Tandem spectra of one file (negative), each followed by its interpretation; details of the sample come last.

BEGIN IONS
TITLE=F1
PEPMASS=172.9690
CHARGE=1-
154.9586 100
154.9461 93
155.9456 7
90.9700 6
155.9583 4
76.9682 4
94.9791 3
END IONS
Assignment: Likely inorganic or metal-containing ion. The spectrum may be mixed. Eluted at 21.4 min. Collision energy 35.

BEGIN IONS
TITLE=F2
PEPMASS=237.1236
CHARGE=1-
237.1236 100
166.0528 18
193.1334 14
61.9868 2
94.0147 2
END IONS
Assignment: Precursor loses CO2 to 193.1334. Tentative composition C12H17N2O3-. A better scan would help confirm this. Eluted at 21.5 min. Collision energy 35.

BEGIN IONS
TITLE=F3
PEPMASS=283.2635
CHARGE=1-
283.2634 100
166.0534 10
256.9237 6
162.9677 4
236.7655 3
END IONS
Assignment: Composition C18H35O2-; not identified further. Eluted at 21.5 min. Collision energy 35.

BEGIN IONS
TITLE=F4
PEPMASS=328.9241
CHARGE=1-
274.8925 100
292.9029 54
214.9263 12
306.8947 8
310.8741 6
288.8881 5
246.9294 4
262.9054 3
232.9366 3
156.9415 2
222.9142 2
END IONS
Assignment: Likely inorganic or metal-containing ion. Eluted at 21.5 min. Collision energy 35.

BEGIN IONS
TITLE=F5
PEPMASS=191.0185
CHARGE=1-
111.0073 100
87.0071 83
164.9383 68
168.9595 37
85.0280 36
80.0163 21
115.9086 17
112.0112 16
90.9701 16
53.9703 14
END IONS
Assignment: Composition C6H7O7-; not identified further. A better scan would help confirm this. Some main peaks are unassigned, so the spectrum may be mixed. Eluted at 21.6 min. Collision energy 35.

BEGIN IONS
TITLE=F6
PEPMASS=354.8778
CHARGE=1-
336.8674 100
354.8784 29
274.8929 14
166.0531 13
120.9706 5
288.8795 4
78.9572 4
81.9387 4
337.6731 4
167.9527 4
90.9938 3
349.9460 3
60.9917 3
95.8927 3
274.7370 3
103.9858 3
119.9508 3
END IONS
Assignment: Likely inorganic or metal-containing ion. Eluted at 21.6 min. Collision energy 35.

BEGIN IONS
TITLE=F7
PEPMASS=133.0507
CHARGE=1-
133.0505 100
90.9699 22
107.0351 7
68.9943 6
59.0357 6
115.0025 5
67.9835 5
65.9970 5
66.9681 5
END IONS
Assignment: Composition C5H9O4-; not identified further. A better scan would help confirm this. Eluted at 21.7 min. Collision energy 35.

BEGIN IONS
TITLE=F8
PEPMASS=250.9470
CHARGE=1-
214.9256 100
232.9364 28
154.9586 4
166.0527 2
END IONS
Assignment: Likely inorganic or metal-containing ion. Eluted at 21.7 min. Collision energy 35.

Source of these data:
Species: Mus musculus
MS platform: Thermo Q Exactive Orbitrap
Time: embryonic day 15
Treatment: 13C-glucose infusion of dam for 3 hours
Health: normal pregnancy (euglycemic)
Genotype: wild type dam
Material: fetal brain
Data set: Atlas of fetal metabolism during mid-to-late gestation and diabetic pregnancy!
